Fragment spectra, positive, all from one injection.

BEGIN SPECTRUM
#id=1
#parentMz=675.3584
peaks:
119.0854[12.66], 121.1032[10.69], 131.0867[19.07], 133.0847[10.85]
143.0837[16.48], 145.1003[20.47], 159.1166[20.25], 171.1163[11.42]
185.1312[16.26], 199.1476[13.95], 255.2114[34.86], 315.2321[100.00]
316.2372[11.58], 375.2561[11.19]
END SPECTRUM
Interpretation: Fragments with one fitting formula: 171.1163 C13H15+, 159.1166 C12H15+, 145.1003 C11H13+, 119.0854 C9H11+. Formula: undetermined. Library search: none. Eluted at 306 s.

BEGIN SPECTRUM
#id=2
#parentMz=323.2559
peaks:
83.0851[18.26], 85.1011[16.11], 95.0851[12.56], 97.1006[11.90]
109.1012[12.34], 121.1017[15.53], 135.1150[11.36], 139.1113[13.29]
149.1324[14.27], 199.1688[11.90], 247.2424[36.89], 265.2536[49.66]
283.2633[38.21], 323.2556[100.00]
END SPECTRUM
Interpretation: Best ion formula, uncertain: C18H36NaO3+. Eluted at 331 s.

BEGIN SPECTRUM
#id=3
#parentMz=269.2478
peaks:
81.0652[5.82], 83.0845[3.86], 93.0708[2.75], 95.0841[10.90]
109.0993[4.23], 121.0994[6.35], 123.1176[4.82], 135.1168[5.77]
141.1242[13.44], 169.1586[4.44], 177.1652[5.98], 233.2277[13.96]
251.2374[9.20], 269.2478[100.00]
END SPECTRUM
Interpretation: Composition C17H33O2+; not identified further. This scan alone may not settle the call. Eluted at 344 s.

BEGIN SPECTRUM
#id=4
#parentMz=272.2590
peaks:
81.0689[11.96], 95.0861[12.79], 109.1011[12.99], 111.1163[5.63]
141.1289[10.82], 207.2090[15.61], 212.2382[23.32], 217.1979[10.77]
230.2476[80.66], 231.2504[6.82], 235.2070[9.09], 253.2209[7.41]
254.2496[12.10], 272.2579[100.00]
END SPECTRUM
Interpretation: Best ion formula, uncertain: C16H34NO2+. Eluted at 301 s.
Fragment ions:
  272.2579 C16H34NO2+ precursor
  230.2476 C14H32NO+ loss of C2H2O
  111.1163 C8H15+
  109.1011 C8H13+
  95.0861 C7H11+
  81.0689 C6H9+

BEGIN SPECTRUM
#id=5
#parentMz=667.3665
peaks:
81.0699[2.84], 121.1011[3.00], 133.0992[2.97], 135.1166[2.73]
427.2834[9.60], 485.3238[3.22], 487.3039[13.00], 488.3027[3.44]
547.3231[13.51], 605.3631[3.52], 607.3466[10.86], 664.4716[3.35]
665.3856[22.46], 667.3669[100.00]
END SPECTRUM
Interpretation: Fragments with one fitting formula: 135.1166 C10H15+, 121.1011 C9H13+, 81.0699 C6H9+. Formula: undetermined. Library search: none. Eluted at 345 s.

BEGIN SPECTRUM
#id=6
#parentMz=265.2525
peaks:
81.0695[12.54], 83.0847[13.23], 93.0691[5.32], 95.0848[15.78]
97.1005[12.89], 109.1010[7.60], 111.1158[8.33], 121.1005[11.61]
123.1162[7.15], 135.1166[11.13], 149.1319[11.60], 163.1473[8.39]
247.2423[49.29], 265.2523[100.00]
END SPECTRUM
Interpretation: Composition C18H33O+; not identified further. Likely class: Fatty Acyls. Eluted at 329 s.
Fragment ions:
  265.2523 C18H33O+ precursor
  163.1473 C12H19+
  149.1319 C11H17+
  135.1166 C10H15+
  123.1162 C9H15+
  121.1005 C9H13+
  111.1158 C8H15+
  109.1010 C8H13+
  97.1005 C7H13+
  95.0848 C7H11+
  93.0691 C7H9+
  83.0847 C6H11+
  81.0695 C6H9+

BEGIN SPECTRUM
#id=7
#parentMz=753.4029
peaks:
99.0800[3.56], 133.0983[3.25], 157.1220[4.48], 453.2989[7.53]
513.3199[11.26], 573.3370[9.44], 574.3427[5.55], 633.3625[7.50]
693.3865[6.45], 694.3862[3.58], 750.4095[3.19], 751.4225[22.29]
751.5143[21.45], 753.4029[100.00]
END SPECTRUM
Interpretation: Losses from the precursor: C6H12O6 to 573.3370. Fragments with one fitting formula: 157.1220 C9H17O2+, 99.0800 C6H11O+. Formula: undetermined. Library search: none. Eluted at 348 s.

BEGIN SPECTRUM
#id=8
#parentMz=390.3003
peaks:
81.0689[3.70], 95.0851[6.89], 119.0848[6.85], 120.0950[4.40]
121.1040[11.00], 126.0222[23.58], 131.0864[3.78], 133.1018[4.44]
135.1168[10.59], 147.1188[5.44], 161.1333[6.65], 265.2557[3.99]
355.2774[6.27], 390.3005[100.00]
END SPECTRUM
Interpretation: Composition C24H40NO3+; not identified further. Eluted at 301 s.

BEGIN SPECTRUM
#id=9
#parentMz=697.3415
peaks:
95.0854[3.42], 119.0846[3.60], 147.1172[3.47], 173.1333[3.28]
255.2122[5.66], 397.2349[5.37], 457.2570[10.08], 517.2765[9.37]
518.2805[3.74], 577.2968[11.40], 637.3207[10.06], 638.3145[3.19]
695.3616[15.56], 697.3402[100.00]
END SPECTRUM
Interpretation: Losses from the precursor: C6H12O6 to 517.2765. Fragments with one fitting formula: 119.0846 C9H11+, 95.0854 C7H11+. Formula: undetermined. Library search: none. Eluted at 303 s.

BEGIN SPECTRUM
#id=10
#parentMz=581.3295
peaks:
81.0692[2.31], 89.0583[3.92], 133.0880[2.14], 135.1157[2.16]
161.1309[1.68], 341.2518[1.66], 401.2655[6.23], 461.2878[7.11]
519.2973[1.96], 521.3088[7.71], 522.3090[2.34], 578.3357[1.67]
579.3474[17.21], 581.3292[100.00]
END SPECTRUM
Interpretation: Best ion formula, uncertain: C29H50NaO10+. Eluted at 343 s.

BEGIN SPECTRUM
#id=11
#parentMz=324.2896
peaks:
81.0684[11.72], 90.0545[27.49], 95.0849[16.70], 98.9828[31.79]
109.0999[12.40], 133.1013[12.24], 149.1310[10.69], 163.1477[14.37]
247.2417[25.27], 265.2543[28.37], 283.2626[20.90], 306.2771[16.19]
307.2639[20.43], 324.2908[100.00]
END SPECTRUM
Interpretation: Losses from the precursor: H2O to 306.2771. Fragments with one fitting formula: 163.1477 C12H19+, 95.0849 C7H11+, 90.0545 C3H8NO2+. Formula: undetermined. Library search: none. Eluted at 333 s.

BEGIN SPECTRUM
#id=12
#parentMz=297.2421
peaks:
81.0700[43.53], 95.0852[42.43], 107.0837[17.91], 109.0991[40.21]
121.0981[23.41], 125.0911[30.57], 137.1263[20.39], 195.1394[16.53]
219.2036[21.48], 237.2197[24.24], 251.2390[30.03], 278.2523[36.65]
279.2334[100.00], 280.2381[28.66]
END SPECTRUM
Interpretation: Composition C18H33O3+; not identified further. Eluted at 317 s.

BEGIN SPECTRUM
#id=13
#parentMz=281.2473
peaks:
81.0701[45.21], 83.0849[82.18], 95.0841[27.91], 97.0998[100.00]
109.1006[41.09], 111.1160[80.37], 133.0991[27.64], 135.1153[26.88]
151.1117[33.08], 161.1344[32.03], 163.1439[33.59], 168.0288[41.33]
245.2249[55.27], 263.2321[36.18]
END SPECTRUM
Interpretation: Composition C18H33O2+; not identified further. This scan alone may not settle the call. Eluted at 303 s.

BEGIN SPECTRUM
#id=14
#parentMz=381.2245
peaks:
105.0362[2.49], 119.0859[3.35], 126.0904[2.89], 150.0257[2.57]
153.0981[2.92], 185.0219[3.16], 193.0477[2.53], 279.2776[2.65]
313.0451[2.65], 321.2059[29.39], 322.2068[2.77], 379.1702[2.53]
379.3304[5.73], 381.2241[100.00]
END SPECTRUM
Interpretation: Best ion formula, uncertain: C19H34NaO6+. This scan alone may not settle the call. Eluted at 300 s.
Fragment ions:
  381.2241 C19H34NaO6+ precursor
  321.2059 C19H29O4+ loss of H5NaO2
  119.0859 C9H11+

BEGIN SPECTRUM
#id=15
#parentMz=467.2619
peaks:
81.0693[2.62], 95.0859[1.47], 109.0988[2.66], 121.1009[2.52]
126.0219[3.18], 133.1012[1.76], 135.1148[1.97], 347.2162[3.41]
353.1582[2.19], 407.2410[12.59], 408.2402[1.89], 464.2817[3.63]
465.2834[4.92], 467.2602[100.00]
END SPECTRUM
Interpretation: C23H40NaO8+; most likely C23H40O8 as [M+Na]+. No structure assigned. Eluted at 306 s.
Fragment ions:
  467.2602 C23H40NaO8+ precursor
  407.2410 C23H35O6+ loss of H5NaO2
  133.1012 C10H13+
  121.1009 C9H13+
  95.0859 C7H11+
  81.0693 C6H9+

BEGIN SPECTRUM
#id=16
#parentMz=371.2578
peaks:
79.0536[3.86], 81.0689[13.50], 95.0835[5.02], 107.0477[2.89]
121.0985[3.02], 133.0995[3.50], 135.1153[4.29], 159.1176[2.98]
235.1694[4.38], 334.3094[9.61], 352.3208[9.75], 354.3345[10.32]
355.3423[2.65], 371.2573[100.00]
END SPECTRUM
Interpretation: Composition C24H35O3+; not identified further. Eluted at 313 s.

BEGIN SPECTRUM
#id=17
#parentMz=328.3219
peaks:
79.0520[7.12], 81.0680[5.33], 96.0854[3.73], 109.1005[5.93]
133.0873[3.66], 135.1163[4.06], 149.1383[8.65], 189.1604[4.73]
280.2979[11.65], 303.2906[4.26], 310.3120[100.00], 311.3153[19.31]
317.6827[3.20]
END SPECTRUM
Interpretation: Best ion formula, uncertain: C20H42NO2+. This scan alone may not settle the call. Eluted at 314 s.

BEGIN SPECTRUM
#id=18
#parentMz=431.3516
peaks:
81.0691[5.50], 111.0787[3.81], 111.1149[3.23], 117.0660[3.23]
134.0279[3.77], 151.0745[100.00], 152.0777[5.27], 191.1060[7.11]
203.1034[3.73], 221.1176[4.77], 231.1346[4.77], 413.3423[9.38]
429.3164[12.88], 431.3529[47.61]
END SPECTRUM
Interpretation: Ranked ion formulas (unconfirmed): C28H47O3+, score 0.72. If C28H47O3+: peaks explained: 191.1060 C12H15O2+, 151.0745 C9H11O2+, 81.0691 C6H9+. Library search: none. Eluted at 351 s.

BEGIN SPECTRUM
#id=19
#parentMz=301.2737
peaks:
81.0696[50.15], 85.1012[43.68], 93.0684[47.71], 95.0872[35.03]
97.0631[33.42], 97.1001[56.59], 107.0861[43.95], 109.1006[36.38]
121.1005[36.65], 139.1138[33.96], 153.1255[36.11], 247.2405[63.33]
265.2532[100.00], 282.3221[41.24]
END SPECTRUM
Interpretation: Composition C18H37O3+; not identified further. This scan alone may not settle the call. Eluted at 329 s.

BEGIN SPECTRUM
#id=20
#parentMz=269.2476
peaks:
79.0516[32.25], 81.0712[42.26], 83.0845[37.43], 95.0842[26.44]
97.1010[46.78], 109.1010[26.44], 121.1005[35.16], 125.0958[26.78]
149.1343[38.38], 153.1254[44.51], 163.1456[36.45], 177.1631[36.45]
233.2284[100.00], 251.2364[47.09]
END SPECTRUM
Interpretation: Composition C17H33O2+; not identified further. Eluted at 305 s.

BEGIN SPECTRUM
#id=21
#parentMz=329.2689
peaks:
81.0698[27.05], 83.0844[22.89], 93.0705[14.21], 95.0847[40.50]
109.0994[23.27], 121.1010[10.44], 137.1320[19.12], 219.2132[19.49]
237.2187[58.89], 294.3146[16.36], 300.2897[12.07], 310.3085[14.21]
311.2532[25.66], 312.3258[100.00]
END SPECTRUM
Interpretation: Composition C19H37O4+; not identified further. Much of the strong signal is not assigned to this ion. Eluted at 346 s.

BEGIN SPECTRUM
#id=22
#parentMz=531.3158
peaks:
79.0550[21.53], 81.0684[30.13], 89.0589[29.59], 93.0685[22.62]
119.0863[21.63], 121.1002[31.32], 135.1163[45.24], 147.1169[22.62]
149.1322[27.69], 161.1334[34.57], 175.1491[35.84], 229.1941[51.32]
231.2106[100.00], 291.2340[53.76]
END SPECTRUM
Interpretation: Fragments with one fitting formula: 149.1322 C11H17+, 135.1163 C10H15+, 89.0589 C4H9O2+. Often a marker: 89.0589 (polyethylene glycol unit); isomers are possible. Formula: undetermined. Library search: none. Eluted at 311 s.

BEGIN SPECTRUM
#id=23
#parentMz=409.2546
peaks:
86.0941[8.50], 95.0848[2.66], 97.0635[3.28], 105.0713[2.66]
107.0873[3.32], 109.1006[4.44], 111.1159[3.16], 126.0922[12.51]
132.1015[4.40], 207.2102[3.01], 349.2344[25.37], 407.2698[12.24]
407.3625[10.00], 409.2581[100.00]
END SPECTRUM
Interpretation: Fragments with one fitting formula: 132.1015 C6H14NO2+, 111.1159 C8H15+, 109.1006 C8H13+, 95.0848 C7H11+. Formula: undetermined. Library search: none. Eluted at 347 s.

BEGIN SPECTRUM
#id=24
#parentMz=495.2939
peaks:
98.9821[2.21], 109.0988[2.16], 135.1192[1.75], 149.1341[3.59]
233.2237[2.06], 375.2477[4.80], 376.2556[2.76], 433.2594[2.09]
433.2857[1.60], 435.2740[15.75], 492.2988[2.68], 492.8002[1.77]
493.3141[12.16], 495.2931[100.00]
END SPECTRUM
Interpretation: Best ion formula, uncertain: C25H44NaO8+. This scan alone may not settle the call. Eluted at 345 s.

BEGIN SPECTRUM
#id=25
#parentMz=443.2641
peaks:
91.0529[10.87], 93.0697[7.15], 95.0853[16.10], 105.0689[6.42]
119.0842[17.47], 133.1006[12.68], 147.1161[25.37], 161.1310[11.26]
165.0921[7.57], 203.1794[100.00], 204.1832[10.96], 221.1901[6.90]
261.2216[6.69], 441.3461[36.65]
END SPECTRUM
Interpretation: Best ion formula, uncertain: C23H39O8+. Eluted at 300 s.
Possible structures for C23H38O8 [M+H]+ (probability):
  Cochliobolin E, CC(=O)OCC1C2C(COC3OC(CO)C(O)C(O)C3O)=C(C)C1(C)CCC2C(C)C (0.11)
  something else (0.89)
Fragment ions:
  221.1901 C15H25O+
  203.1794 C15H23+
  161.1310 C12H17+
  147.1161 C11H15+
  133.1006 C10H13+
  119.0842 C9H11+
  105.0689 C8H9+
  95.0853 C7H11+
  93.0697 C7H9+
  91.0529 C7H7+

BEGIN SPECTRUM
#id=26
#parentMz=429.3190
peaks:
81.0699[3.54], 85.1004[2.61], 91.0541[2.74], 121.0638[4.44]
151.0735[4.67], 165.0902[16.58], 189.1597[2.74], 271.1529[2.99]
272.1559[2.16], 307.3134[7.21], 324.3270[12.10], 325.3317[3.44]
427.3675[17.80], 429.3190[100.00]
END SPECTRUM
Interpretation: Fragments with one fitting formula: 91.0541 C7H7+, 85.1004 C6H13+, 81.0699 C6H9+. Often a marker: 91.0541 (benzyl or tropylium); isomers are possible. Formula: undetermined. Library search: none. Eluted at 344 s.

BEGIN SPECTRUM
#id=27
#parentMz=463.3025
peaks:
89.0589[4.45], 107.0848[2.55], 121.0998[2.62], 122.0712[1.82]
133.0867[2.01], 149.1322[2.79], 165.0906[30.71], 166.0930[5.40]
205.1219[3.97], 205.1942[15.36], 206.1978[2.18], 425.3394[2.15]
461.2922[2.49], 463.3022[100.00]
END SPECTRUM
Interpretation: C25H44NaO6+; most likely C25H44O6 as [M+Na]+. No structure assigned. This ion alone may not settle the call. Eluted at 334 s.
Fragment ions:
  463.3022 C25H44NaO6+ precursor
  205.1942 C15H25+
  205.1219 C13H17O2+
  165.0906 C10H13O2+
  149.1322 C11H17+
  121.0998 C9H13+
  107.0848 C8H11+

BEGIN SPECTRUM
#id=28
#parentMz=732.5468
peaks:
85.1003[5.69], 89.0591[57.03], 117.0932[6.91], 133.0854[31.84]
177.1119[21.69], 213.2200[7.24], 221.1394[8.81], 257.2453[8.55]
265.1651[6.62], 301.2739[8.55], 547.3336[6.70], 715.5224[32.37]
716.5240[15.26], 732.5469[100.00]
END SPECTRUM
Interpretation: Tentatively CCCCCCCCCCCCOCCOCCOCCOCCOCCOCCOCCOCCOCCOCCOCCOCCO or a related isomer (C36H74O13, [M+NH4]+). Likely class: Organooxygen compounds. Eluted at 338 s.
Possible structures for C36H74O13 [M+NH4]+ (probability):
  CCCCCCCCCCCCOCCOCCOCCOCCOCCOCCOCCOCCOCCOCCOCCOCCO (0.42)
  something else (0.58)
Fragment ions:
  732.5469 C36H78NO13+ precursor
  221.1394 C13H19NO2+•
  213.2200 C14H29O+
  177.1119 C8H17O4+
  133.0854 C6H13O3+
  89.0591 C4H9O2+
  85.1003 C6H13+

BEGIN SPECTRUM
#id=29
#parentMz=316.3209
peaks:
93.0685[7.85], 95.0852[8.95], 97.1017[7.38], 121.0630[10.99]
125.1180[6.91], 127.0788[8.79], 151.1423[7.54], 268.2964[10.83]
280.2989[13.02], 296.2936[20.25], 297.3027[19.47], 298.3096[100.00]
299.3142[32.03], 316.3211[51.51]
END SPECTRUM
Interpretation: C19H42NO2+; most likely C19H41NO2 as [M+H]+. No structure assigned. Eluted at 307 s.
Fragment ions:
  316.3211 C19H42NO2+ precursor
  298.3096 C19H40NO+ loss of H2O
  280.2989 C19H38N+ loss of 2 H2O
  97.1017 C7H13+
  95.0852 C7H11+

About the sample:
Organism or sample type: Homo sapiens
Mass spectrometer: maXis
Preparation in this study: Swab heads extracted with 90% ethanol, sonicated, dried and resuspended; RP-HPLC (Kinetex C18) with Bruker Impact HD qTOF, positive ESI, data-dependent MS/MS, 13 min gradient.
Extract: 90% ethanol
Method: RP C18 LC-MS/MS positive, maXis qTOF
Material: feces (swab extract)
Title: AMG 500 antibiotics 09222016
